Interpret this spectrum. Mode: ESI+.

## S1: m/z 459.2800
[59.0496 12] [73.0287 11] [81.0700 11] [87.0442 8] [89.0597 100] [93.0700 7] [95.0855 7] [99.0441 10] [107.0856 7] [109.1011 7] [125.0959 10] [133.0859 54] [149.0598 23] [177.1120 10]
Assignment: [M+H]+ of C20H42O11; probably decaethylene glycol, OCCOCCOCCOCCOCCOCCOCCOCCOCCOCCO or a near isomer. Class: Organooxygen compounds. Estimated probability 0.77. Retention 3.5 min.
Assigned peaks: 59.0496 C3H7O+ | 73.0287 C3H5O2+ | 81.0700 C6H9+ | 87.0442 C4H7O2+ | 89.0597 C4H9O2+ | 93.0700 C7H9+ | 95.0855 C7H11+ | 99.0441 C5H7O2+ | 107.0856 C8H11+ | 109.1011 C8H13+ | 125.0959 C8H13O+ | 133.0859 C6H13O3+ | 149.0598 C9H9O2+ | 177.1120 C8H17O4+
Structure candidates for C20H42O11 [M+H]+, most likely first: 0.47 decaethylene glycol, OCCOCCOCCOCCOCCOCCOCCOCCOCCOCCO | 0.53 something else

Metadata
Source given for the study: environmental samples
Acquired on: Q Exactive
Preparation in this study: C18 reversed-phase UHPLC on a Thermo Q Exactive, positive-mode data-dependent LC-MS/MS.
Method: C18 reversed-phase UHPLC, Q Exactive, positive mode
Dataset: EMP 500 Metabolomics
